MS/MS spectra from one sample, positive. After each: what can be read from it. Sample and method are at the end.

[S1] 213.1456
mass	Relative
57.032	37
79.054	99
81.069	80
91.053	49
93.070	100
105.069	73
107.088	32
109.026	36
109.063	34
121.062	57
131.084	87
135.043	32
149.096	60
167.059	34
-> Fragments with one fitting formula: 57.032 C3H5O+. No formula scored well. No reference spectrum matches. RT 7.0 min.

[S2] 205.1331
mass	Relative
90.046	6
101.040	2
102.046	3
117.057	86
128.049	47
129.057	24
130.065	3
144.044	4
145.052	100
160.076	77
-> Tentatively 1-(1-methoxyindol-3-yl)-N,N-dimethylmethanamine, COn1cc(CN(C)C)c2ccccc21 (C12H16N2O, [M+H]+). (p = 0.57). RT 4.5 min.
Candidates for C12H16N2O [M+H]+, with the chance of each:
1-(1-methoxyindol-3-yl)-N,N-dimethylmethanamine, COn1cc(CN(C)C)c2ccccc21 0.57
something else 0.43
Fragment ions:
160.076 = C10H10NO+ loss of C2H7N
145.052 = C9H7NO+•
129.057 = C9H7N+•
128.049 = C9H6N+ loss of C3H11NO
117.057 = C8H7N+•

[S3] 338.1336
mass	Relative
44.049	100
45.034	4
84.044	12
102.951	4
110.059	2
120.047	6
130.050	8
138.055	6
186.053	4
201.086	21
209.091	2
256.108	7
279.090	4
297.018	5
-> Best ion formula, uncertain: C15H20N3O6+. (p = 0.65). RT 3.7 min.
Candidates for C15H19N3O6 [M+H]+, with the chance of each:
CC(NC(CCC(N)=O)C(=O)O)C(=O)Nc1ccccc1C(=O)O 0.14
CC(NC(=O)CCC(N)C(=O)O)C(=O)Nc1ccccc1C(=O)O (in silico) 0.03
something else 0.83
Fragment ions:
256.108 = C14H14N3O2+ loss of CH6O4
201.086 = C8H13N2O4+
138.055 = C7H8NO2+
130.050 = C5H8NO3+
84.044 = C4H6NO+
44.049 = C2H6N+

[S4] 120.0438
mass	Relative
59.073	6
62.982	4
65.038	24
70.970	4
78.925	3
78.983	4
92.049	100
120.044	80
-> C7H6NO+; most likely C7H5NO as [M+H]+. No structure assigned. (p = 0.85). RT 4.6 min.
Candidates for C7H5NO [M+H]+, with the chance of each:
Anthranil, c1ccc2nocc2c1 0.19
something else 0.81
Fragment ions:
120.044 = precursor
92.049 = C6H6N+ loss of CO
65.038 = C5H5+ loss of C2HNO

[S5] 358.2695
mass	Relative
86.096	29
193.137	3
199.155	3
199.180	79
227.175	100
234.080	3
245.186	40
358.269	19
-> C18H36N3O4+; most likely C18H35N3O4 as [M+H]+. No structure assigned. (p = 0.96). RT 6.3 min.
Candidates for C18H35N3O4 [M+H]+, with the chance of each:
Leu-leu-leu, CC(C)CC(N)C(=O)NC(CC(C)C)C(=O)NC(CC(C)C)C(=O)O 0.17
Ile-Ile-Ile, CCC(C)C(N)C(=O)NC(C(=O)NC(C(=O)O)C(C)CC)C(C)CC 0.03
something else 0.80
Fragment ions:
358.269 = precursor
245.186 = C12H25N2O3+
227.175 = C12H23N2O2+
199.180 = C11H23N2O+
86.096 = C5H12N+

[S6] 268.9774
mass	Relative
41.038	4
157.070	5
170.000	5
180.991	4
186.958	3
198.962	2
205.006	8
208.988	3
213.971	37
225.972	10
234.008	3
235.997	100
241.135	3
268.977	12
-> Neutral losses: HNCO to 225.972. Candidate ion formulas, none certain: C10H6ClN2O3S+ (77% of fragment height). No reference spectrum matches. RT 5.8 min.

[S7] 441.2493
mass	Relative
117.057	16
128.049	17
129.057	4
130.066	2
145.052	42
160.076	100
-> Best ion formula, uncertain: C24H33N4O4+. (p = 0.63). RT 4.7 min.
Fragment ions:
160.076 = C10H10NO+
145.052 = C9H7NO+•
128.049 = C9H6N+
117.057 = C8H7N+•

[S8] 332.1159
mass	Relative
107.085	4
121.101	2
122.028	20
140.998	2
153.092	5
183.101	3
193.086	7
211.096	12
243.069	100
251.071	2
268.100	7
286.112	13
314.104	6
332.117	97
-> Best ion formula, uncertain: C14H22NO6S+. (p = 0.55). RT 4.4 min.
Fragment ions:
332.117 = precursor
314.104 = C14H20NO5S+ loss of H2O
268.100 = C13H18NO3S+ loss of CH2O2 + H2O
243.069 = C11H15O4S+ loss of C3H7NO2
211.096 = C11H15O4+
193.086 = C11H13O3+
122.028 = C3H8NO2S+

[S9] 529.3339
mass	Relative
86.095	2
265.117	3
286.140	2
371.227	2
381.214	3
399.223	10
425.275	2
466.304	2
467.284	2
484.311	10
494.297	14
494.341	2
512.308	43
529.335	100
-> Neutral losses: NH3 to 512.308, H2O + NH3 to 494.297, CH3NO to 484.311. No formula scored well. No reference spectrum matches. RT 5.1 min.

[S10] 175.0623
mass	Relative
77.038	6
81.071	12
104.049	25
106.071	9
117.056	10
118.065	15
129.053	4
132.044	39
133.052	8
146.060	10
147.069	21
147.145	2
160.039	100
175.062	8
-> Fragments with one fitting formula: 118.065 C8H8N+, 104.049 C7H6N+. Candidate ion formulas, none certain: C8H7N4O+ (53% of fragment height). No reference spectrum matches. RT 4.8 min.

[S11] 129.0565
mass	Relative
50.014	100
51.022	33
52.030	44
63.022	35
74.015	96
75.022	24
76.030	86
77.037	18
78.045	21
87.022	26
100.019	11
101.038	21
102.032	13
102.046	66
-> Neutral losses: HCN to 102.046. Fragments with one fitting formula: 101.038 C8H5+. No formula scored well. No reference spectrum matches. RT 4.5 min.

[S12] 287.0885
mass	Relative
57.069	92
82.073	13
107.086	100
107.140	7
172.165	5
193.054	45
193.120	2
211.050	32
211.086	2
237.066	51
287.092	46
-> Fragments with one fitting formula: 107.086 C8H11+, 57.069 C4H9+. No formula scored well. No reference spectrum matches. RT 5.9 min.

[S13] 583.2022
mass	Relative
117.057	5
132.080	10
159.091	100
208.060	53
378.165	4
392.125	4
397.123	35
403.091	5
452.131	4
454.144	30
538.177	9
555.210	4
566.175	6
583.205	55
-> Fragments with one fitting formula: 159.091 C10H11N2+, 132.080 C9H10N+. Candidate ion formulas, none certain: C28H31N4O10+ (100% of fragment height). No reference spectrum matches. RT 4.6 min.

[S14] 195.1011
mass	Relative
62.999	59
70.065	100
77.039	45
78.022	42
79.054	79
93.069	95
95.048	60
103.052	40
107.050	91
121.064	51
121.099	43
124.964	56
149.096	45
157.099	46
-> Neutral losses: CH2O2 to 149.096. Fragments with one fitting formula: 79.054 C6H7+, 77.039 C6H5+, 70.065 C4H8N+. No formula scored well. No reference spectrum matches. RT 5.3 min.

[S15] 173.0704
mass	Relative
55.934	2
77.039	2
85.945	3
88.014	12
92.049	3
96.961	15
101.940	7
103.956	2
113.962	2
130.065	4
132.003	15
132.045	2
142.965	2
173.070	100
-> Composition C10H9N2O+; not identified further. A better scan would help confirm this. RT 3.9 min.

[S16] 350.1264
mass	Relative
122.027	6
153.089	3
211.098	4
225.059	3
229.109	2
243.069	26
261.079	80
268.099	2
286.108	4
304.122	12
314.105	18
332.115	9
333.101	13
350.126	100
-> Best ion formula, uncertain: C14H24NO7S+. (p = 0.60). RT 4.1 min.
Fragment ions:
350.126 = precursor
333.101 = C14H21O7S+ loss of NH3
332.115 = C14H22NO6S+ loss of H2O
314.105 = C14H20NO5S+ loss of 2 H2O
304.122 = C13H22NO5S+ loss of CH2O2
261.079 = C11H17O5S+ loss of C3H7NO2
243.069 = C11H15O4S+
122.027 = C3H8NO2S+

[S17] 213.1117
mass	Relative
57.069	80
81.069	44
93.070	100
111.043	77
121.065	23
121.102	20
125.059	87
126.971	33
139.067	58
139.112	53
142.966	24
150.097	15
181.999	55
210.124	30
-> Best ion formula, uncertain: C11H17O4+. (p = 0.83). RT 6.1 min.
Fragment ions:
139.112 = C9H15O+ loss of C2H2O3
125.059 = C7H9O2+ loss of C4H8O2
121.102 = C9H13+ loss of C2H4O4
121.065 = C8H9O+ loss of C3H8O3
111.043 = C6H7O2+
93.070 = C7H9+
81.069 = C6H9+
57.069 = C4H9+

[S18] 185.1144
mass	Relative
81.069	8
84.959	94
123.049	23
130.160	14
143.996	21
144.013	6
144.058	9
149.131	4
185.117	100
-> Reads as inorganic or metal-containing ion. A better scan would help confirm this. (p = 0.78). RT 6.9 min.

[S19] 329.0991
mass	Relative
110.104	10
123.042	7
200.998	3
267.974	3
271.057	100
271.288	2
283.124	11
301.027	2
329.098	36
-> Best ion formula, uncertain: C16H18NaO6+. (p = 0.67). RT 5.8 min.
Candidates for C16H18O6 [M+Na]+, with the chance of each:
6,8-di-O-methylcitreoisocoumarin, COc1cc(OC)c2c(=O)oc(CC(O)CC(C)=O)cc2c1 0.10
something else 0.90
Fragment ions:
329.098 = precursor
271.057 = C13H12NaO5+ loss of C3H6O
123.042 = C5H8NaO2+

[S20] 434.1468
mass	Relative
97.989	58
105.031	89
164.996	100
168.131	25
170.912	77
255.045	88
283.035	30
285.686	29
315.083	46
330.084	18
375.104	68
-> Candidate ion formulas, none certain: C20H25N3O6P+ (66% of fragment height). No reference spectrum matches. RT 8.3 min.

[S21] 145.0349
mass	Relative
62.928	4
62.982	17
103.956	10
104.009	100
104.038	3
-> Reads as inorganic or metal-containing ion. A better scan would help confirm this. (p = 0.61). RT 6.3 min.

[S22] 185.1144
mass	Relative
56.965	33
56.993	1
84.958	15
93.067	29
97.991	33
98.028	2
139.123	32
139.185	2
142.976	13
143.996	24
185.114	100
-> Reads as inorganic or metal-containing ion. A better scan would help confirm this. (p = 0.78). RT 7.8 min.

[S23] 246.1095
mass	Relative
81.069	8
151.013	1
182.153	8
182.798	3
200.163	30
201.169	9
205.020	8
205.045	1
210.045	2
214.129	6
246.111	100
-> Best ion formula, uncertain: C12H17NNaO3+. This ion alone may not settle the call. RT 3.9 min.

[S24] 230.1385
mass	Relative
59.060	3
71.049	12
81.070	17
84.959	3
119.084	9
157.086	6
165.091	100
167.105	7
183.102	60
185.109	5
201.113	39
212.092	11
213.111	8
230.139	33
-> Best ion formula, uncertain: C11H20NO4+. (p = 0.74). RT 3.8 min.
Fragment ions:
230.139 = precursor
213.111 = C11H17O4+ loss of NH3
183.102 = C10H15O3+ loss of CH5NO
167.105 = C10H15O2+ loss of CH5NO2
165.091 = C10H13O2+ loss of CH7NO2
157.086 = C8H13O3+ loss of C3H7NO
81.070 = C6H9+
71.049 = C4H7O+

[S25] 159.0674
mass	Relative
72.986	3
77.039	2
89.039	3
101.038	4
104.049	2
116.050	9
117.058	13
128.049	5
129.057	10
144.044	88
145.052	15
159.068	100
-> Neutral losses: CH2O to 129.057, C2H2O to 117.058. Fragments with one fitting formula: 128.049 C9H6N+, 116.050 C8H6N+. No formula scored well. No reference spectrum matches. RT 4.7 min.

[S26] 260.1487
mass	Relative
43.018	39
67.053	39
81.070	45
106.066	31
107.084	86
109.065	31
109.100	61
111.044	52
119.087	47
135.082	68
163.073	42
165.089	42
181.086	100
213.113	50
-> Best ion formula, uncertain: C12H22NO5+. A better scan would help confirm this. (p = 0.79). RT 4.1 min.
Fragment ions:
213.113 = C11H17O4+ loss of CH5NO
181.086 = C10H13O3+ loss of C2H9NO2
111.044 = C6H7O2+
109.100 = C8H13+
109.065 = C7H9O+
107.084 = C8H11+
81.070 = C6H9+
43.018 = C2H3O+

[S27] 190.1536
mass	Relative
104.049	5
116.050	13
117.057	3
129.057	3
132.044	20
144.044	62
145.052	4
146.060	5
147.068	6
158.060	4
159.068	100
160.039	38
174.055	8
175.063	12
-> No formula scored well. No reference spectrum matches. RT 4.8 min.

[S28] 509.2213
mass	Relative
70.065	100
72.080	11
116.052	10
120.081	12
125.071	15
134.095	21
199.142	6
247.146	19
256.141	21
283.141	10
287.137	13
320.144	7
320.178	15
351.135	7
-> Fragments with one fitting formula: 120.081 C8H10N+, 72.080 C4H10N+, 70.065 C4H8N+. No formula scored well. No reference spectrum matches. RT 8.1 min.

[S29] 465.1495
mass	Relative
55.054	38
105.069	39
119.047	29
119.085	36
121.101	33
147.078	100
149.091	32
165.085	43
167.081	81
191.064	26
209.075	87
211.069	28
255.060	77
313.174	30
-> Fragments with one fitting formula: 149.091 C5H13N2O3+, 121.101 C9H13+, 119.085 C9H11+, 105.069 C8H9+, 55.054 C4H7+. No formula scored well. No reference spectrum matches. RT 7.6 min.

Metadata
Sample origin: Aspergillus section Flavi
Mass spectrometer: Agilent Quadrupole Time-of-Flight LC/MS
Run details: extract: isopropanol:ethyl acetate (1:3) with 1% formic acid; time: 7 days; medium: Czapek yeast agar (CYA); material: agar culture plugs
Study: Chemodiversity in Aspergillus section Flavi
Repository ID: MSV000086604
